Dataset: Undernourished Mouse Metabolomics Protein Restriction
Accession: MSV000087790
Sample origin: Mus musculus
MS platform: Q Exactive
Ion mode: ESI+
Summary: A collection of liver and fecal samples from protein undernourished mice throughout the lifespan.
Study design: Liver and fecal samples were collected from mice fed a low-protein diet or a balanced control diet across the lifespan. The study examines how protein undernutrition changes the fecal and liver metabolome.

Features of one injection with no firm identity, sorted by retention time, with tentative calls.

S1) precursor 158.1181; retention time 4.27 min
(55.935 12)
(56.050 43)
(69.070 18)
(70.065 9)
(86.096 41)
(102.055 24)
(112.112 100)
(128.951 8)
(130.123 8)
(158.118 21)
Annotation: Ion C8H16NO2+, likely [M+H]+ of C8H15NO2; structure open.
Annotated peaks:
  m/z 158.118 C8H16NO2+ (precursor)
  m/z 130.123 C7H16NO+ (loss of CO)
  m/z 112.112 C7H14N+ (loss of CH2O2)
  m/z 102.055 C4H8NO2+ (loss of C4H8)
  m/z 86.096 C5H12N+ (loss of C3H4O2)
  m/z 70.065 C4H8N+ (loss of C4H8O2)
  m/z 69.070 C5H9+ (loss of C3H7NO2)
  m/z 56.050 C3H6N+
Structure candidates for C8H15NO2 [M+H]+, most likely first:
  2-(ethenylamino)-4-methylpentanoic acid, C=CNC(CC(C)C)C(=O)O: 0.13
  2-methyl-4-(2-methylpropyl)-1,3-oxazolidin-5-one, CC(C)CC1NC(C)OC1=O: 0.04
  something else: 0.83

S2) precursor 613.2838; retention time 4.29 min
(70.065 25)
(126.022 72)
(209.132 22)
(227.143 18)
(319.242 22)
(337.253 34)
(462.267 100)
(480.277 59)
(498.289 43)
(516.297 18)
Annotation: [M+NH4]+ of C26H45NO10S2; a weak lead is 3-Sulfocholyltaurine, CC(CCC(=O)NCCS(=O)(=O)O)C1CCC2C3C(O)CC4CC(OS(=O)(=O)O)CCC4(C)C3CC(O)C12C or something close to it. Class: Steroids and steroid derivatives.
Annotated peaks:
  m/z 227.143 C16H19O+
  m/z 126.022 C2H8NO3S+
  m/z 70.065 C4H8N+
Structure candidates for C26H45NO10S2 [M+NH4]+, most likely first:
  3-Sulfocholyltaurine, CC(CCC(=O)NCCS(=O)(=O)O)C1CCC2C3C(O)CC4CC(OS(=O)(=O)O)CCC4(C)C3CC(O)C12C: 0.26
  CC(CCC(=O)NCCS(=O)(=O)O)C1CCC2C3C(OS(=O)(=O)O)CC4CC(O)CCC4(C)C3CC(O)C12C: 0.16
  something else: 0.58

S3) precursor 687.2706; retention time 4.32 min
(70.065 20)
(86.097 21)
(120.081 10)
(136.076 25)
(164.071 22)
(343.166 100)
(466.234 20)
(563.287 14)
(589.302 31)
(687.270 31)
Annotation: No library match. Ranked ion formulas (unconfirmed): C33H43N4O10S+ (100% of fragment height). Fragments with one fitting formula: 136.076 C8H10NO+, 120.081 C8H10N+, 86.097 C5H12N+, 70.065 C4H8N+. Commonly read as 136.076 (tyrosine immonium), 86.097 (leucine or isoleucine immonium), 70.065 (proline immonium), though other structures fit.

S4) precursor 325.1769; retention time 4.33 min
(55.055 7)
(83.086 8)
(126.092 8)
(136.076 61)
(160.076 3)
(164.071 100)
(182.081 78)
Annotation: Best ion formula, uncertain: C16H25N2O5+. This ion alone may not settle the call.
Annotated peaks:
  m/z 182.081 C9H12NO3+
  m/z 164.071 C9H10NO2+
  m/z 136.076 C8H10NO+
  m/z 126.092 C7H12NO+
  m/z 83.086 C6H11+
  m/z 55.055 C4H7+

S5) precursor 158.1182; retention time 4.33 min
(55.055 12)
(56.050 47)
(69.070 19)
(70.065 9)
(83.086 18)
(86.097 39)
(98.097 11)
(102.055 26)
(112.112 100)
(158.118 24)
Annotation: Ion C8H16NO2+, likely [M+H]+ of C8H15NO2; structure open.
Annotated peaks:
  m/z 158.118 C8H16NO2+ (precursor)
  m/z 112.112 C7H14N+ (loss of CH2O2)
  m/z 102.055 C4H8NO2+ (loss of C4H8)
  m/z 98.097 C6H12N+ (loss of C2H4O2)
  m/z 86.097 C5H12N+ (loss of C3H4O2)
  m/z 83.086 C6H11+ (loss of C2H5NO2)
  m/z 70.065 C4H8N+ (loss of C4H8O2)
  m/z 69.070 C5H9+ (loss of C3H7NO2)
  m/z 56.050 C3H6N+
  m/z 55.055 C4H7+
Structure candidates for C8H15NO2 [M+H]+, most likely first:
  2-(ethenylamino)-4-methylpentanoic acid, C=CNC(CC(C)C)C(=O)O: 0.12
  2-methyl-4-(2-methylpropyl)-1,3-oxazolidin-5-one, CC(C)CC1NC(C)OC1=O: 0.04
  something else: 0.84

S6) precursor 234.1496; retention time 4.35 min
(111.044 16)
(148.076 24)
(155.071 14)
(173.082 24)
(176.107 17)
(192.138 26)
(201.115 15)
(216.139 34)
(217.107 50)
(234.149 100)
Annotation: Ion formula C14H20NO2+; adduct and structure open.
Annotated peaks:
  m/z 234.149 C14H20NO2+ (precursor)
  m/z 216.139 C14H18NO+ (loss of H2O)
  m/z 201.115 C13H15NO+•
  m/z 192.138 C12H18NO+ (loss of C2H2O)
  m/z 176.107 C11H14NO+ (loss of C3H6O)
  m/z 148.076 C9H10NO+ (loss of C5H10O)
  m/z 111.044 C6H7O2+

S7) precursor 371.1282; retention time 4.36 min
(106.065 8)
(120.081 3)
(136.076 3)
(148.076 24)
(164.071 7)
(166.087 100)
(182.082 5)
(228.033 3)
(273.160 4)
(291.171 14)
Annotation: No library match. Ranked ion formulas (unconfirmed): C16H23N2O6S+ (97% of fragment height). If right, neutral C16H22N2O6S, [M+H]+. Under C16H23N2O6S+: assigned ions: 291.171 C16H23N2O3+, 273.160 C16H21N2O2+, 182.082 C9H12NO3+, 166.087 C9H12NO2+, 164.071 C9H10NO2+, 148.076 C9H10NO+, 106.065 C7H8N+. Losses from the precursor: SO3 to 291.171.

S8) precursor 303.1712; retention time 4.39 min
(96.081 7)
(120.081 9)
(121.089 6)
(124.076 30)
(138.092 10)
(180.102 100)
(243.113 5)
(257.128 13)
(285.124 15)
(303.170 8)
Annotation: Best ion formula, uncertain: C17H23N2O3+.
Annotated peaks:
  m/z 303.170 C17H23N2O3+ (precursor)
  m/z 257.128 C15H17N2O2+ (loss of C2H6O)
  m/z 243.113 C14H15N2O2+ (loss of C3H8O)
  m/z 180.102 C10H14NO2+
  m/z 138.092 C8H12NO+
  m/z 124.076 C7H10NO+
  m/z 120.081 C8H10N+
  m/z 96.081 C6H10N+

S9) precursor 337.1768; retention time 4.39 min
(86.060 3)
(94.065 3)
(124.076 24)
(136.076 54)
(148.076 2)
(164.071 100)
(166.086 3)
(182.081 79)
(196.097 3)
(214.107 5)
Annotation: Ion C17H25N2O5+, likely [M+H]+ of C17H24N2O5; structure open. A better scan would help confirm this.
Annotated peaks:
  m/z 214.107 C10H16NO4+
  m/z 182.081 C9H12NO3+
  m/z 164.071 C9H10NO2+
  m/z 136.076 C8H10NO+
  m/z 124.076 C7H10NO+

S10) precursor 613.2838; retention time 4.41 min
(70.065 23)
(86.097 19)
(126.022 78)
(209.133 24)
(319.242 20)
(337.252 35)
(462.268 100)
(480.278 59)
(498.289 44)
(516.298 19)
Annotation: Ion formula C26H49N2O10S2+; adduct and structure open. Class: Steroids and steroid derivatives.
Annotated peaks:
  m/z 516.298 C26H46NO7S+ (loss of H3NO3S)
  m/z 126.022 C2H8NO3S+
  m/z 86.097 C5H12N+
  m/z 70.065 C4H8N+

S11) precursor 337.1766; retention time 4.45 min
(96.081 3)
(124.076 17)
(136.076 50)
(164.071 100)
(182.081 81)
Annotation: Best ion formula, uncertain: C17H25N2O5+. This ion alone may not settle the call.
Annotated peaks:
  m/z 182.081 C9H12NO3+
  m/z 164.071 C9H10NO2+
  m/z 136.076 C8H10NO+
  m/z 124.076 C7H10NO+

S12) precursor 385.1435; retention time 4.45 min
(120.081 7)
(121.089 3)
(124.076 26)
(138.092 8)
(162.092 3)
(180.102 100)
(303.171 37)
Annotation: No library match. Ranked ion formulas (unconfirmed): C17H25N2O6S+ (100% of fragment height). If right, neutral C17H24N2O6S, [M+H]+. Under C17H25N2O6S+: fragments: 303.171 C17H23N2O3+, 180.102 C10H14NO2+, 138.092 C8H12NO+, 124.076 C7H10NO+, 120.081 C8H10N+.

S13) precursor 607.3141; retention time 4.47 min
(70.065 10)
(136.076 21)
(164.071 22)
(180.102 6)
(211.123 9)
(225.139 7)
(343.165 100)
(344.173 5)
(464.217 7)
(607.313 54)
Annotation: Ion C33H43N4O7+, likely [M+H]+ of C33H42N4O7; structure open.
Annotated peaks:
  m/z 607.313 C33H43N4O7+ (precursor)
  m/z 343.165 C19H23N2O4+
  m/z 225.139 C15H17N2+
  m/z 211.123 C14H15N2+
  m/z 180.102 C10H14NO2+
  m/z 164.071 C9H10NO2+
  m/z 136.076 C8H10NO+
  m/z 70.065 C4H8N+

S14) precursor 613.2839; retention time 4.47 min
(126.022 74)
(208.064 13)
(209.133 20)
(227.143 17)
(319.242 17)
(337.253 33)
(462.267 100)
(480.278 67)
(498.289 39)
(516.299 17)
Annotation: Ion formula C26H49N2O10S2+; adduct and structure open.
Annotated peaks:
  m/z 516.299 C26H46NO7S+ (loss of H3NO3S)
  m/z 227.143 C16H19O+
  m/z 208.064 C7H14NO4S+
  m/z 126.022 C2H8NO3S+

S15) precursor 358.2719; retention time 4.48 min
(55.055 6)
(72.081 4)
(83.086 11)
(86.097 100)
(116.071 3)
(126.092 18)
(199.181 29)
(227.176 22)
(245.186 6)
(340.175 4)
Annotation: Ion C18H36N3O4+, likely [M+H]+ of C18H35N3O4; structure open.
Annotated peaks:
  m/z 245.186 C12H25N2O3+
  m/z 227.176 C12H23N2O2+
  m/z 199.181 C11H23N2O+
  m/z 126.092 C7H12NO+
  m/z 86.097 C5H12N+
  m/z 83.086 C6H11+
  m/z 55.055 C4H7+
Structure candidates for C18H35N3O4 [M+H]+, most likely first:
  Leu-leu-leu, CC(C)CC(N)C(=O)NC(CC(C)C)C(=O)NC(CC(C)C)C(=O)O: 0.15
  Ile-Ile-Ile, CCC(C)C(N)C(=O)NC(C(=O)NC(C(=O)O)C(C)CC)C(C)CC: 0.04
  something else: 0.81

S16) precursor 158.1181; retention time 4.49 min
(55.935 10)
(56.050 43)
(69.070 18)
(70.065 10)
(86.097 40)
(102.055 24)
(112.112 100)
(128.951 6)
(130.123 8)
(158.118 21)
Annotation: Ion C8H16NO2+, likely [M+H]+ of C8H15NO2; structure open.
Annotated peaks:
  m/z 158.118 C8H16NO2+ (precursor)
  m/z 130.123 C7H16NO+ (loss of CO)
  m/z 112.112 C7H14N+ (loss of CH2O2)
  m/z 102.055 C4H8NO2+ (loss of C4H8)
  m/z 86.097 C5H12N+ (loss of C3H4O2)
  m/z 70.065 C4H8N+ (loss of C4H8O2)
  m/z 69.070 C5H9+ (loss of C3H7NO2)
  m/z 56.050 C3H6N+
Structure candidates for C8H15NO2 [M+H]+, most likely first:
  2-(ethenylamino)-4-methylpentanoic acid, C=CNC(CC(C)C)C(=O)O: 0.13
  2-methyl-4-(2-methylpropyl)-1,3-oxazolidin-5-one, CC(C)CC1NC(C)OC1=O: 0.04
  something else: 0.83

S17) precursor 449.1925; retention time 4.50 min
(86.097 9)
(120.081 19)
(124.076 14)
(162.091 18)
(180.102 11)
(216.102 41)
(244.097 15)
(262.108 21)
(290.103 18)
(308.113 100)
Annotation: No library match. Ranked ion formulas (unconfirmed): C22H29N2O8+ (100% of fragment height). If right, neutral C22H28N2O8, [M+H]+. Under C22H29N2O8+: fragments: 308.113 C15H18NO6+, 290.103 C15H16NO5+, 262.108 C14H16NO4+, 244.097 C14H14NO3+, 216.102 C13H14NO2+, 180.102 C10H14NO2+, 162.091 C10H12NO+, 124.076 C7H10NO+, 120.081 C8H10N+, 86.097 C5H12N+.

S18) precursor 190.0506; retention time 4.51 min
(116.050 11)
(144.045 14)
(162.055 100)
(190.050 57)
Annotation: Likely Kynurenic acid, O=C(O)c1cc(=O)c2ccccc2[nH]1 (C10H7NO3, [M+H]+). Class: Quinolines and derivatives.
Annotated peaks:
  m/z 190.050 C10H8NO3+ (precursor)
  m/z 162.055 C9H8NO2+ (loss of CO)
  m/z 144.045 C9H6NO+ (loss of CH2O2)
  m/z 116.050 C8H6N+ (loss of C2H2O3)
Structure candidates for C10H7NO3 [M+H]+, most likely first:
  Kynurenic acid, O=C(O)c1cc(=O)c2ccccc2[nH]1: 0.79
  8-hydroxy-2-quinolinecarboxylic acid, O=C(O)c1ccc2cccc(O)c2n1: 0.05
  something else: 0.16

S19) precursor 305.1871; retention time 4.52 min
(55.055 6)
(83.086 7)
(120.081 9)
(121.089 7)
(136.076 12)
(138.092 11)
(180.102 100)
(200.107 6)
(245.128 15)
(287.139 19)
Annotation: Best ion formula, uncertain: C17H25N2O3+. Possibly formed in the source.
Annotated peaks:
  m/z 245.128 C14H17N2O2+ (loss of C3H8O)
  m/z 200.107 C13H14NO+
  m/z 180.102 C10H14NO2+
  m/z 138.092 C8H12NO+
  m/z 136.076 C8H10NO+
  m/z 120.081 C8H10N+
  m/z 83.086 C6H11+
  m/z 55.055 C4H7+

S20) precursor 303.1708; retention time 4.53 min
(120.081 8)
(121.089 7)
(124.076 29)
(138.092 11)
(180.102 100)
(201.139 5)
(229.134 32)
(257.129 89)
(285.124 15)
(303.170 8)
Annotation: Best ion formula, uncertain: C17H23N2O3+. Possibly formed in the source.
Annotated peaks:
  m/z 303.170 C17H23N2O3+ (precursor)
  m/z 257.129 C15H17N2O2+ (loss of C2H6O)
  m/z 229.134 C14H17N2O+ (loss of C3H6O2)
  m/z 201.139 C13H17N2+
  m/z 180.102 C10H14NO2+
  m/z 138.092 C8H12NO+
  m/z 124.076 C7H10NO+
  m/z 120.081 C8H10N+

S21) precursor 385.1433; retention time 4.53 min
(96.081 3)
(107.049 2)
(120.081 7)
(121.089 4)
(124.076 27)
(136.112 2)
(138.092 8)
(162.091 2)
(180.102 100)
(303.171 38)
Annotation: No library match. Ranked ion formulas (unconfirmed): C17H25N2O6S+ (100% of fragment height). If right, neutral C17H24N2O6S, [M+H]+. Under C17H25N2O6S+: assigned ions: 303.171 C17H23N2O3+, 180.102 C10H14NO2+, 138.092 C8H12NO+, 124.076 C7H10NO+, 120.081 C8H10N+.

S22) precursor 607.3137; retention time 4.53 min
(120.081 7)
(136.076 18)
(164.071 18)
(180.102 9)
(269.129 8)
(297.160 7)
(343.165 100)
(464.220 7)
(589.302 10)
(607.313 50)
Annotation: Ion C33H43N4O7+, likely [M+H]+ of C33H42N4O7; structure open.
Annotated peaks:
  m/z 607.313 C33H43N4O7+ (precursor)
  m/z 589.302 C33H41N4O6+ (loss of H2O)
  m/z 343.165 C19H23N2O4+
  m/z 297.160 C18H21N2O2+
  m/z 269.129 C16H17N2O2+
  m/z 180.102 C10H14NO2+
  m/z 164.071 C9H10NO2+
  m/z 136.076 C8H10NO+
  m/z 120.081 C8H10N+

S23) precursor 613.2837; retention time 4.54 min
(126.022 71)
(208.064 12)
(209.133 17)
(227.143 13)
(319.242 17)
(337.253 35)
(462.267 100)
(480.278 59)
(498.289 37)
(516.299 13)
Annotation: Ion formula C26H49N2O10S2+; adduct and structure open. Class: Steroids and steroid derivatives.
Annotated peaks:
  m/z 516.299 C26H46NO7S+ (loss of H3NO3S)
  m/z 227.143 C16H19O+
  m/z 208.064 C7H14NO4S+
  m/z 126.022 C2H8NO3S+

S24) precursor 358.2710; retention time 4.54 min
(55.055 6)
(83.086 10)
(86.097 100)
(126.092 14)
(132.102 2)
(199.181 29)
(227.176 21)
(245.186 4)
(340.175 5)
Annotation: Ion C18H36N3O4+, likely [M+H]+ of C18H35N3O4; structure open.
Annotated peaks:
  m/z 245.186 C12H25N2O3+
  m/z 227.176 C12H23N2O2+
  m/z 199.181 C11H23N2O+
  m/z 126.092 C7H12NO+
  m/z 86.097 C5H12N+
  m/z 83.086 C6H11+
  m/z 55.055 C4H7+
Structure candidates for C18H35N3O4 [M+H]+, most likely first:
  Leu-leu-leu, CC(C)CC(N)C(=O)NC(CC(C)C)C(=O)NC(CC(C)C)C(=O)O: 0.15
  Ile-Ile-Ile, CCC(C)C(N)C(=O)NC(C(=O)NC(C(=O)O)C(C)CC)C(C)CC: 0.04
  something else: 0.81

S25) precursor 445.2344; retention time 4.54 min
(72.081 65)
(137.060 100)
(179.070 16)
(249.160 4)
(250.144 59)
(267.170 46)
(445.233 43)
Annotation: Tentatively JBIR-94, COc1cc(CCC(=O)NCCCCNC(=O)CCc2ccc(O)c(OC)c2)ccc1O (C24H32N2O6, [M+H]+). Class: Phenols.
Annotated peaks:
  m/z 445.233 C24H33N2O6+ (precursor)
  m/z 267.170 C14H23N2O3+
  m/z 250.144 C14H20NO3+
  m/z 179.070 C10H11O3+
  m/z 137.060 C8H9O2+
  m/z 72.081 C4H10N+
Structure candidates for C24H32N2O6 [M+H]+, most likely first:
  JBIR-94, COc1cc(CCC(=O)NCCCCNC(=O)CCc2ccc(O)c(OC)c2)ccc1O: 0.69
  something else: 0.31

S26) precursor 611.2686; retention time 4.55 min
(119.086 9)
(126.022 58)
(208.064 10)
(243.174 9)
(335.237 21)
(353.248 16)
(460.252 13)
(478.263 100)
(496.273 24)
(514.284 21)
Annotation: Ion C26H47N2O10S2+, likely [M+NH4]+ of C26H43NO10S2; structure open.

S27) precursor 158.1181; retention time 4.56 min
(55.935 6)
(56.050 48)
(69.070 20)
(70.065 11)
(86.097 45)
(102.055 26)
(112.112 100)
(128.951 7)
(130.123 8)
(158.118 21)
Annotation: Ion C8H16NO2+, likely [M+H]+ of C8H15NO2; structure open.
Annotated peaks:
  m/z 158.118 C8H16NO2+ (precursor)
  m/z 130.123 C7H16NO+ (loss of CO)
  m/z 112.112 C7H14N+ (loss of CH2O2)
  m/z 102.055 C4H8NO2+ (loss of C4H8)
  m/z 86.097 C5H12N+ (loss of C3H4O2)
  m/z 70.065 C4H8N+ (loss of C4H8O2)
  m/z 69.070 C5H9+ (loss of C3H7NO2)
  m/z 56.050 C3H6N+
Structure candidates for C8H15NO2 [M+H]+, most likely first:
  2-(ethenylamino)-4-methylpentanoic acid, C=CNC(CC(C)C)C(=O)O: 0.13
  2-methyl-4-(2-methylpropyl)-1,3-oxazolidin-5-one, CC(C)CC1NC(C)OC1=O: 0.04
  something else: 0.83

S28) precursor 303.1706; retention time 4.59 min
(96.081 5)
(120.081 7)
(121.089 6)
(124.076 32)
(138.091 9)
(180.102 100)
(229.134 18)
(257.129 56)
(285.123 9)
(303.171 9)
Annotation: Best ion formula, uncertain: C17H23N2O3+. Possibly formed in the source.
Annotated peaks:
  m/z 303.171 C17H23N2O3+ (precursor)
  m/z 257.129 C15H17N2O2+ (loss of C2H6O)
  m/z 229.134 C14H17N2O+ (loss of C3H6O2)
  m/z 180.102 C10H14NO2+
  m/z 138.091 C8H12NO+
  m/z 124.076 C7H10NO+
  m/z 120.081 C8H10N+
  m/z 96.081 C6H10N+

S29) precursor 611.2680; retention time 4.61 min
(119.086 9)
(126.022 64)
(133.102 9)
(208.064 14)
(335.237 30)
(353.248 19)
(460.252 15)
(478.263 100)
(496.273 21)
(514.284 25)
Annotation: Ion C26H47N2O10S2+, likely [M+NH4]+ of C26H43NO10S2; structure open.
Annotated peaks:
  m/z 514.284 C26H44NO7S+ (loss of H3NO3S)
  m/z 208.064 C7H14NO4S+
  m/z 133.102 C10H13+
  m/z 126.022 C2H8NO3S+
  m/z 119.086 C9H11+
Structure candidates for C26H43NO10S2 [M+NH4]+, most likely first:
  Taurocholenate sulfate, CC(C=CC(=O)NCCS(=O)(=O)O)C1CCC2C3C(O)CC4CC(OS(=O)(=O)O)CCC4(C)C3CC(O)C12C: 0.10
  CC(CCC(=O)NCCS(=O)(=O)O)C1CCC2C3C(OS(=O)(=O)O)CC4CC(=O)CCC4(C)C3CC(O)C12C (in silico): 0.07
  CC(CCC(=O)NCCS(=O)(=O)O)C1CCC2C3C(O)CC4CC(=O)CCC4(C)C3CC(OS(=O)(=O)O)C12C (in silico): 0.04
  something else: 0.79

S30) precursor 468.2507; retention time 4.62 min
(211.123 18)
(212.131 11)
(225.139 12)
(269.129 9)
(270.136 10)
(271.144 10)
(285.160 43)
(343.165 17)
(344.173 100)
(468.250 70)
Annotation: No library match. Ranked ion formulas (unconfirmed): C26H34N3O5+ (100% of fragment height). If right, neutral C26H33N3O5, [M+H]+. Under C26H34N3O5+: peaks explained: 343.165 C19H23N2O4+, 285.160 C17H21N2O2+, 271.144 C16H19N2O2+, 269.129 C16H17N2O2+, 225.139 C15H17N2+, 211.123 C14H15N2+.

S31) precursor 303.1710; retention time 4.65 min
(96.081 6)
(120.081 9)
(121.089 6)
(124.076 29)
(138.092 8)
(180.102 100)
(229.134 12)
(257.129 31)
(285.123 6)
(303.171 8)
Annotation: Best ion formula, uncertain: C17H23N2O3+. Possibly formed in the source.
Annotated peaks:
  m/z 303.171 C17H23N2O3+ (precursor)
  m/z 257.129 C15H17N2O2+ (loss of C2H6O)
  m/z 229.134 C14H17N2O+ (loss of C3H6O2)
  m/z 180.102 C10H14NO2+
  m/z 138.092 C8H12NO+
  m/z 124.076 C7H10NO+
  m/z 120.081 C8H10N+
  m/z 96.081 C6H10N+

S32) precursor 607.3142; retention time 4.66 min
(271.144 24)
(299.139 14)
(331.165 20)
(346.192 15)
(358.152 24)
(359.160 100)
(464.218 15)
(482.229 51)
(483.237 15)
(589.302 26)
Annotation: Ion C33H43N4O7+, likely [M+H]+ of C33H42N4O7; structure open. Class: Tetrapyrroles and derivatives.
Annotated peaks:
  m/z 589.302 C33H41N4O6+ (loss of H2O)
  m/z 482.229 C26H32N3O6+
  m/z 464.218 C26H30N3O5+
  m/z 359.160 C19H23N2O5+
  m/z 358.152 C19H22N2O5+•
  m/z 346.192 C22H24N3O+
  m/z 331.165 C18H23N2O4+
  m/z 299.139 C17H19N2O3+
  m/z 271.144 C16H19N2O2+

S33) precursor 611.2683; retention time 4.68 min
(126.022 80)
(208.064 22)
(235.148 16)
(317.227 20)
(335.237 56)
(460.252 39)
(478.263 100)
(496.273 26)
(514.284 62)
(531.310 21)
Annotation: Ion C26H47N2O10S2+, likely [M+NH4]+ of C26H43NO10S2; structure open.
Annotated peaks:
  m/z 531.310 C26H47N2O7S+ (loss of SO3)
  m/z 514.284 C26H44NO7S+ (loss of H3NO3S)
  m/z 208.064 C7H14NO4S+
  m/z 126.022 C2H8NO3S+
Structure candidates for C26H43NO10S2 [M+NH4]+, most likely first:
  CC(CCC(=O)NCCS(=O)(=O)O)C1CCC2C3C(=O)CC4CC(OS(=O)(=O)O)CCC4(C)C3CC(O)C12C (in silico): 0.06
  CC(CCC(=O)NCCS(=O)(=O)O)C1CCC2C3C(OS(=O)(=O)O)CC4CC(=O)CCC4(C)C3CC(O)C12C (in silico): 0.04
  something else: 0.90

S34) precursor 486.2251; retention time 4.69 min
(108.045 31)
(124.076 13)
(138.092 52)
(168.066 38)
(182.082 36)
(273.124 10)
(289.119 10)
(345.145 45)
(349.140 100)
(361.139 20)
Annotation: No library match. Ranked ion formulas (unconfirmed): C25H32N3O7+ (100% of fragment height). Fragments with one fitting formula: 168.066 C8H10NO3+, 138.092 C8H12NO+, 124.076 C7H10NO+, 108.045 C6H6NO+.
